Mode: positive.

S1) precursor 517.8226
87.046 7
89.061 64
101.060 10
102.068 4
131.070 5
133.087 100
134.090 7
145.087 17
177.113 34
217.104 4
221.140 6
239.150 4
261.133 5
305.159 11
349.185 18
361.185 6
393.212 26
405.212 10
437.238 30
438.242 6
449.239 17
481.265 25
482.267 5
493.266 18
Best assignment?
Low-mass fragments fit 145.087 C7H13O3+, 101.060 C5H9O2+. No confident formula. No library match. It comes off at 4.3 min.

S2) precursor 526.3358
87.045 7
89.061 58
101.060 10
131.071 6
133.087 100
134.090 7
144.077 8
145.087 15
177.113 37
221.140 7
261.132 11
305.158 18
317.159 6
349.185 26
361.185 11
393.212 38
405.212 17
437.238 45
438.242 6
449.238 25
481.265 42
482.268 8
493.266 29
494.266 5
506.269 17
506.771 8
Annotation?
Low-mass fragments fit 144.077 C5H10N3O2+, 101.060 C5H9O2+. No confident formula. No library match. It comes off at 4.3 min.

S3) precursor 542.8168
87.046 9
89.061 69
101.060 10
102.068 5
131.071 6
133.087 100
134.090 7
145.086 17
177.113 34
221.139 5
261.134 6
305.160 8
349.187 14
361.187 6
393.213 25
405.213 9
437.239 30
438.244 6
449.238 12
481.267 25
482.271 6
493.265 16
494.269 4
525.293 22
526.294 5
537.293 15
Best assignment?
Low-mass fragments fit 145.086 C7H13O3+, 131.071 C6H11O3+, 101.060 C5H9O2+. No confident formula. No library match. It comes off at 4.4 min.

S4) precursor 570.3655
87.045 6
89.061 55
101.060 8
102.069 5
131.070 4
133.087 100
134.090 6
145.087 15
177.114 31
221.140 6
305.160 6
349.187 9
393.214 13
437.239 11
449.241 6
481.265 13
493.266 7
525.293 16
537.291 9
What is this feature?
Low-mass fragments fit 101.060 C5H9O2+, 87.045 C4H7O2+. No confident formula. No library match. It comes off at 4.4 min.

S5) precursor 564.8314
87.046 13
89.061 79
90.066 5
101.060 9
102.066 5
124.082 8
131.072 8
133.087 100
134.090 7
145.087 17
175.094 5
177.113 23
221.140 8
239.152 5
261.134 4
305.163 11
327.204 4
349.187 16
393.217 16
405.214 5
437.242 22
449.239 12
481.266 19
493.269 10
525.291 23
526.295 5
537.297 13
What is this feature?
Low-mass fragments fit 102.066 C3H8N3O+, 101.060 C5H9O2+. No confident formula. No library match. It comes off at 4.4 min.

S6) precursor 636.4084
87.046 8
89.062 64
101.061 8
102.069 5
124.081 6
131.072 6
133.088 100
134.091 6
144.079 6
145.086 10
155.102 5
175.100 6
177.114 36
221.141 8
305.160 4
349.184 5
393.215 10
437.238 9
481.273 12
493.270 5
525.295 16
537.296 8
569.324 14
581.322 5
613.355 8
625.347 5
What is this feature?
C35H58NO9+; most likely C35H57NO9 as [M+H]+. No structure assigned. Likely class: Steroids and steroid derivatives. This scan alone may not settle the call. It comes off at 4.5 min.
Candidates for C35H57NO9 [M+H]+, with the chance of each: CC(=O)OC1CC(C)CNC12OC1CC3C4CCC5CC(OC6OC(CO)C(O)C(O)C6O)CCC5(C)C4CCC3(C)C1C2C (in silico), p=0.15; none of these, p=0.85
Fragment ions: 145.086 C7H13O3+; 305.160 C14H25O7+; 525.295 C27H43NO9+•

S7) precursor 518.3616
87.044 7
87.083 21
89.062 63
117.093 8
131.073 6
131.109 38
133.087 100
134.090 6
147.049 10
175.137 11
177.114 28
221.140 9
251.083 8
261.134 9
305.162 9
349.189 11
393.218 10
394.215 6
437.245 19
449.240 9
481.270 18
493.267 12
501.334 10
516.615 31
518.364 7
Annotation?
Neutral losses: NH3 to 501.334. Low-mass fragments fit 87.044 C4H7O2+. No confident formula. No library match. It comes off at 4.5 min.

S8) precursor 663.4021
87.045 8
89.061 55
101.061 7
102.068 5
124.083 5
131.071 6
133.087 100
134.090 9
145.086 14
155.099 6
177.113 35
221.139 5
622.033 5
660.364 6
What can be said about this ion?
Low-mass fragments fit 145.086 C7H13O3+, 87.045 C4H7O2+. No confident formula. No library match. It comes off at 4.6 min.

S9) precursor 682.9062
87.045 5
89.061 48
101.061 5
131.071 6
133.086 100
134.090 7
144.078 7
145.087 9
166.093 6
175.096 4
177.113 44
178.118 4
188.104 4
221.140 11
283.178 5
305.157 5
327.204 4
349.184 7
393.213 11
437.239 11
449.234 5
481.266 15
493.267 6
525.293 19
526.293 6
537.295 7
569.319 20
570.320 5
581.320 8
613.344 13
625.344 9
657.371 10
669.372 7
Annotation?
Low-mass fragments fit 131.071 C6H11O3+. No confident formula. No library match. It comes off at 4.6 min.

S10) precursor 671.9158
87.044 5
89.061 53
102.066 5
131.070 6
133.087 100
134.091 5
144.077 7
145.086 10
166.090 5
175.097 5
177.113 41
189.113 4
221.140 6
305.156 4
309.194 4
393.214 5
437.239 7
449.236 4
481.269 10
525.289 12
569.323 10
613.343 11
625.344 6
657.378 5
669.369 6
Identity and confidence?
Low-mass fragments fit 145.086 C7H13O3+, 131.070 C6H11O3+, 87.044 C4H7O2+. No confident formula. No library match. It comes off at 4.6 min.

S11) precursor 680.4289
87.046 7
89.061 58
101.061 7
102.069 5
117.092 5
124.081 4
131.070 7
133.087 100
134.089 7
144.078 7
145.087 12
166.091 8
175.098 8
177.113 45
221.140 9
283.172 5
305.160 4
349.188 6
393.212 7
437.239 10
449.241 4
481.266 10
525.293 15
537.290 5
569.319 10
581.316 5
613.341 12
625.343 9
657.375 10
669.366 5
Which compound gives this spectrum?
Low-mass fragments fit 131.070 C6H11O3+. No confident formula. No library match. It comes off at 4.6 min.

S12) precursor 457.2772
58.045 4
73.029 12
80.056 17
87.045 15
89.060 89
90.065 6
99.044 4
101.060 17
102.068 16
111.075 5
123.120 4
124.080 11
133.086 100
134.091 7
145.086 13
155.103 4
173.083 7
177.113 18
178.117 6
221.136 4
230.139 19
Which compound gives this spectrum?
Low-mass fragments fit 145.086 C7H13O3+, 101.060 C5H9O2+, 89.060 C4H9O2+. Often a marker: 89.060 (polyethylene glycol unit); isomers are possible. No confident formula. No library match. It comes off at 4.6 min.

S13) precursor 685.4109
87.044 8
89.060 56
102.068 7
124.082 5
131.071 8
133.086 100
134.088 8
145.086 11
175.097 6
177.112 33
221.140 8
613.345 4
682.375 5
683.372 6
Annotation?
Low-mass fragments fit 145.086 C7H13O3+, 131.071 C6H11O3+, 89.060 C4H9O2+, 87.044 C4H7O2+. Often a marker: 89.060 (polyethylene glycol unit); isomers are possible. No confident formula. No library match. It comes off at 4.6 min.

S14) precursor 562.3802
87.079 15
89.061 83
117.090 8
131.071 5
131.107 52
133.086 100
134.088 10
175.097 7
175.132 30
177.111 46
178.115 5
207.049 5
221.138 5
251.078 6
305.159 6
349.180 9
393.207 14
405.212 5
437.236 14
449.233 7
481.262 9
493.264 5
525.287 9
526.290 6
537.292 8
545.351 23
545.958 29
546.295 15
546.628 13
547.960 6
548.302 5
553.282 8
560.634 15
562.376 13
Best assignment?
Low-mass fragments fit 131.107 C7H15O2+. No confident formula. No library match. It comes off at 4.6 min.

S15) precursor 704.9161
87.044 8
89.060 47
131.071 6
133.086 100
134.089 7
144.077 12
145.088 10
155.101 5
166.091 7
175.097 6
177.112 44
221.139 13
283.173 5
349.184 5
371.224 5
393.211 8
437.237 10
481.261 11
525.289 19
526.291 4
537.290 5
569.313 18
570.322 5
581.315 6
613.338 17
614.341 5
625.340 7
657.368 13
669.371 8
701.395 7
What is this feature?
Low-mass fragments fit 144.077 C5H10N3O2+, 131.071 C6H11O3+, 87.044 C4H7O2+. No confident formula. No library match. It comes off at 4.6 min.

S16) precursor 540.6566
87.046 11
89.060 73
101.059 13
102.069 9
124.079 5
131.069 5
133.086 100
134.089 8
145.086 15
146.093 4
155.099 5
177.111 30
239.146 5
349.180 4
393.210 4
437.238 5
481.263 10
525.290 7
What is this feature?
Low-mass fragments fit 89.060 C4H9O2+. Often a marker: 89.060 (polyethylene glycol unit); isomers are possible. No confident formula. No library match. It comes off at 4.6 min.

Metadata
Source given for the study: food metagenome
MS platform: maXis
Study design: Untargeted LC-MS/MS metabolomics of non-fermented liquid foods and beverages such as sauces, juices, milks and sodas, from the Global FoodOmics project. Samples are ethanol extracts of diverse food items, with blanks and a standard mix as controls.
Extract: ethanol
Method: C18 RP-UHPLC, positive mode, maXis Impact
Data set: GFOP - Food - Plate8 normalLQ
Tags: Global FoodOmics, GFOP, food, beverage, liquid, metabolome
